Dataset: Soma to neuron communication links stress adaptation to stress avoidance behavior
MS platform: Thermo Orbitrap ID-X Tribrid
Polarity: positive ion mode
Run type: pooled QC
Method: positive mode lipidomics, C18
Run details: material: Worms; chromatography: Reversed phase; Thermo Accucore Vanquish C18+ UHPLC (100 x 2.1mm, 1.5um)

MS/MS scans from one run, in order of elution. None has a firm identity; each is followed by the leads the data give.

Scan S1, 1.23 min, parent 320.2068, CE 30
strong [above 25% of base peak]: m/z 123.117 [C9H15+], 120.058 [C8H8O+•], 113.059 [C6H9O2+]
Annotation: Ion formula probably C15H30NO6+. (p = 0.53)

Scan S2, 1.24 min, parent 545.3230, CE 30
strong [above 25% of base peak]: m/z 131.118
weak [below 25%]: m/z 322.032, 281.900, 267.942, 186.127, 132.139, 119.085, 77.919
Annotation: Formula candidates: C30H45N2O7+, score 0.15. Low-mass fragments fit 131.118 C6H15N2O+.

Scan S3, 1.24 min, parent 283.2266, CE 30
strong [above 25% of base peak]: m/z 183.138 [C11H19O2+], 115.075 [C6H11O2+], 97.065 [C6H9O+], 83.049 [C5H7O+]
weak [below 25%]: m/z 265.215 [C17H29O2+ loss of H2O], 219.212, 165.128, 135.118, 135.080 [C9H11O+], 127.113, 125.096 [C8H13O+], 121.101 [C9H13+], 113.097 [C7H13O+], 83.085 [C6H11+]
Annotation: Ion formula probably C17H31O3+. (p = 0.80) The spectrum may be mixed.

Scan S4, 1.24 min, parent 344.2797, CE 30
strong [above 25% of base peak]: m/z 344.281 [precursor], 169.121 [C10H17O2+], 102.068, 101.979, 85.028 [C4H5O2+]
Annotation: Ion formula probably C19H38NO4+. (p = 0.89) The spectrum may be mixed.

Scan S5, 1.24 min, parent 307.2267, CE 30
strong [above 25% of base peak]: m/z 289.216 [C19H29O2+ loss of H2O], 219.138 [C14H19O2+ loss of C5H12O]
weak [below 25%]: m/z 56.973
Annotation: The ion is C19H31O3+. (p = 1.00)

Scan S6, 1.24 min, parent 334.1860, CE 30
strong [above 25% of base peak]: m/z 234.149 [C14H20NO2+], 194.117, 177.090 [C11H13O2+], 133.065 [C9H9O+], 97.065 [C6H9O+]
weak [below 25%]: m/z 177.073, 115.075 [C6H11O2+], 113.059 [C6H9O2+], 101.059 [C5H9O2+]
Annotation: The ion is C15H28NO7+. A better scan would help confirm this. (p = 0.95)

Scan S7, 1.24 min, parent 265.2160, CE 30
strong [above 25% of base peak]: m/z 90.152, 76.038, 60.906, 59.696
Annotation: Ion formula probably C17H29O2+. A better scan would help confirm this. Some main peaks are unassigned, so the spectrum may be mixed.

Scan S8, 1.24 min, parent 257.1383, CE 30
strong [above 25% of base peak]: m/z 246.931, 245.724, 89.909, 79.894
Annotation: Ion formula probably C13H21O5+. A better scan would help confirm this. Some main peaks are unassigned, so the spectrum may be mixed.

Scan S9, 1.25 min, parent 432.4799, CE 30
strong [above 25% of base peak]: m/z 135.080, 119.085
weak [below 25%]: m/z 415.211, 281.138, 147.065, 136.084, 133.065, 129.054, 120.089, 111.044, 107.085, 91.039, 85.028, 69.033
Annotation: Low-mass fragments fit 147.065 C6H11O4+, 135.080 C9H11O+, 129.054 C6H9O3+, 119.085 C9H11+.

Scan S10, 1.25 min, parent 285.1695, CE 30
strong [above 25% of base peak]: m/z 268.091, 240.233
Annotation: Ion formula probably C15H25O5+. This ion alone may not settle the call.

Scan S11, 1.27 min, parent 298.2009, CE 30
strong [above 25% of base peak]: m/z 298.201 [precursor], 216.124 [C10H18NO4+ loss of C6H10], 150.394, 147.779, 123.117 [C9H15+], 118.380, 107.247
weak [below 25%]: m/z 127.784
Annotation: Ion formula probably C16H28NO4+. This ion alone may not settle the call. (p = 0.85)

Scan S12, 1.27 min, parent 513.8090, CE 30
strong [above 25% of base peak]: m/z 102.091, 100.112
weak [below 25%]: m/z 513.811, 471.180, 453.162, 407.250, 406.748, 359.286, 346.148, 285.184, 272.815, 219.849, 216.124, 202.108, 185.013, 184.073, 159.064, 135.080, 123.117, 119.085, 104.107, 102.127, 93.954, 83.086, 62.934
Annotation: Low-mass fragments fit 135.080 C9H11O+, 123.117 C9H15+, 119.085 C9H11+, 104.107 C5H14NO+, 102.091 C5H12NO+, 100.112 C6H14N+. The spectrum may be mixed.

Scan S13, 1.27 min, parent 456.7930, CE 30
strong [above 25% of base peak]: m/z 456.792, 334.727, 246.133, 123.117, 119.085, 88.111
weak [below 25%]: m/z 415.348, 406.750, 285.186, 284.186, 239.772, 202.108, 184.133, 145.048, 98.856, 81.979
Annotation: Low-mass fragments fit 123.117 C9H15+, 119.085 C9H11+, 88.111 C5H14N+. The spectrum may be mixed.

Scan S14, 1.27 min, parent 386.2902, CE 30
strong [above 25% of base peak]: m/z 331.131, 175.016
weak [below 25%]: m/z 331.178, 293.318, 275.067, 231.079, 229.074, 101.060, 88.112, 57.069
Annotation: Ion formula probably C21H40NO5+. The call may need more than this one scan. Some main peaks are unassigned, so the spectrum may be mixed. The spectrum may be mixed.

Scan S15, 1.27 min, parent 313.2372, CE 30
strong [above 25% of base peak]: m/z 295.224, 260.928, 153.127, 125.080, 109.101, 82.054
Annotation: Ion formula probably C18H33O4+. The spectrum may be mixed.

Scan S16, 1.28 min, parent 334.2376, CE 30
strong [above 25% of base peak]: m/z 334.238 [precursor], 234.149 [C14H20NO2+], 177.091 [C11H13O2+]
weak [below 25%]: m/z 321.094, 278.179, 194.118 [C11H16NO2+], 184.169 [C11H22NO+], 133.065 [C9H9O+], 131.070 [C6H11O3+], 123.116 [C9H15+], 115.075 [C6H11O2+], 113.059 [C6H9O2+], 109.065 [C7H9O+], 101.059 [C5H9O2+], 99.044 [C5H7O2+], 97.065 [C6H9O+], 69.069 [C5H9+], 64.916, 50.913
Annotation: Ion C20H32NO3+, likely [M+H]+ of C20H31NO3; structure open. (p = 0.84)

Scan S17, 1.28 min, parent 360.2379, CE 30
strong [above 25% of base peak]: m/z 344.252, 127.113, 115.075 [C6H11O2+], 88.112 [C5H14N+], 62.914, 57.906
Annotation: Ion formula probably C18H34NO6+. A better scan would help confirm this. (p = 0.69) The spectrum may be mixed.

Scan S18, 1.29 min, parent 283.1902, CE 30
strong [above 25% of base peak]: m/z 137.132 [C10H17+], 115.075 [C6H11O2+], 97.065 [C6H9O+], 83.049 [C5H7O+]
weak [below 25%]: m/z 263.321, 260.761, 183.138 [C11H19O2+], 141.091 [C8H13O2+], 135.117 [C10H15+], 123.081 [C8H11O+], 109.101 [C8H13+], 104.993, 69.070 [C5H9+]
Annotation: Ion formula probably C16H27O4+. (p = 0.81) The spectrum may be mixed.

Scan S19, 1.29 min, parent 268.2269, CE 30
strong [above 25% of base peak]: m/z 250.216 [C16H28NO+ loss of H2O], 192.175 [C13H22N+ loss of C3H8O2]
weak [below 25%]: m/z 268.229 [precursor], 229.482, 229.433
Annotation: The ion is C16H30NO2+. (p = 0.99)
